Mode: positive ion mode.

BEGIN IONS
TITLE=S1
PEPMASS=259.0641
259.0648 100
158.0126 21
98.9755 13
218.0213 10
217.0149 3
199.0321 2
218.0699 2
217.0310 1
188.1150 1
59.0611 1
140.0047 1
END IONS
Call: Probably not a sample metabolite as such: iron adduct ion, FeC13H17NO+. Retention time: 11.1 min.

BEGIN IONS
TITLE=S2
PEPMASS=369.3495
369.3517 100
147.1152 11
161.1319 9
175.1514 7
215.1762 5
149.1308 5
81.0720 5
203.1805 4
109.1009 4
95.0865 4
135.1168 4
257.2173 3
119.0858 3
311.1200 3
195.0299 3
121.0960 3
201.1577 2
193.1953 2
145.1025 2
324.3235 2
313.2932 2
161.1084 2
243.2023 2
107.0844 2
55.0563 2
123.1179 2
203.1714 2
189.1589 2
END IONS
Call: Ion formula C27H45+; adduct and structure open. Retention time: 11.1 min.

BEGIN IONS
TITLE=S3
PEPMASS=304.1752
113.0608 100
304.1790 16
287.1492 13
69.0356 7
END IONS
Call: [M+NH4]+ of C14H22O6; a weak lead is C=C(C)C(=O)OCCOCCOCCOC(=O)C(=C)C or something close to it. Likely class: Carboxylic acids and derivatives. Retention time: 11.2 min.
Assigned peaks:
  m/z 113.0608 C6H9O2+
  m/z 287.1492 C14H23O6+ (loss of NH3)
  m/z 304.1790 C14H26NO6+ precursor
Ranked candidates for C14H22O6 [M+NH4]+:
  C=C(C)C(=O)OCCOCCOCCOC(=O)C(=C)C 47%
  none of these 53%

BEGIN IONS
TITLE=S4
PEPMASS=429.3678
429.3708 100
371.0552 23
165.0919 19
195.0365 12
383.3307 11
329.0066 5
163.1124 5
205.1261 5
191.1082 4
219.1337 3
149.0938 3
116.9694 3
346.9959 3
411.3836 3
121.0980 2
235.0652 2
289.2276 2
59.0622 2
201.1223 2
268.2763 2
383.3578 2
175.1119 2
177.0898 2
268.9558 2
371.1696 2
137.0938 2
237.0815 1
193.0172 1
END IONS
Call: Ion formula probably C29H49O2+. This scan alone may not settle the call. Retention time: 11.3 min.

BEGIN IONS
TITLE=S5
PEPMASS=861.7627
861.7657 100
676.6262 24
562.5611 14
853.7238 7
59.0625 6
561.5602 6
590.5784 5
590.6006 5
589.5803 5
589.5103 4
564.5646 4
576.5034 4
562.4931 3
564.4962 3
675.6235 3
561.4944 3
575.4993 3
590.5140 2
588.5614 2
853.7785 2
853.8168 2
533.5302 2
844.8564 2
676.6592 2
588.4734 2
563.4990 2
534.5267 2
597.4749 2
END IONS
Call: Ion formula probably C53H101N2O6+. Another ion of the same compound would help confirm this. Retention time: 11.6 min.
Assigned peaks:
  m/z 533.5302 C36H69O2+
  m/z 534.5267 C35H68NO2+
  m/z 561.5602 C38H73O2+
  m/z 563.4990 C31H67N2O6+
  m/z 564.4962 C35H66NO4+
  m/z 564.5646 C41H72+•
  m/z 589.5103 C37H67NO4+•
  m/z 590.5140 C37H68NO4+
  m/z 675.6235 C39H83N2O6+
  m/z 676.6262 C43H82NO4+
  m/z 676.6592 C44H86NO3+
  m/z 861.7657 C53H101N2O6+ precursor

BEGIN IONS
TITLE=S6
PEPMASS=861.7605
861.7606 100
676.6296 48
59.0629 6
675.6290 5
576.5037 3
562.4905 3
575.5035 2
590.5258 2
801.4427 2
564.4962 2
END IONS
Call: Ion formula probably C53H101N2O6+. Another ion of the same compound would help confirm this. Retention time: 12.8 min.

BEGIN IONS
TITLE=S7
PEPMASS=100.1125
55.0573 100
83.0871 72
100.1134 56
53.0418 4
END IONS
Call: Ion formula C6H14N+; adduct and structure open. Retention time: 12.9 min.

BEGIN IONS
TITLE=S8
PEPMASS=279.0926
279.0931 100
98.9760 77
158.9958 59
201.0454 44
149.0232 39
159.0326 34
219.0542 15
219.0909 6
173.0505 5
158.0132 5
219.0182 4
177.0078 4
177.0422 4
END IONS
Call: Ion formula C18H16OP+; adduct and structure open. Some main peaks are unassigned, so the spectrum may be mixed. Retention time: 13.7 min.

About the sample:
Organism: Mus musculus
Time: 36 weeks of age
Treatment: control diet
Material: sciatic nerve
Strain: BL6 (C57BL/6J)
Method: QTOF positive mode
Genotype: db/+ heterozygote
Dataset: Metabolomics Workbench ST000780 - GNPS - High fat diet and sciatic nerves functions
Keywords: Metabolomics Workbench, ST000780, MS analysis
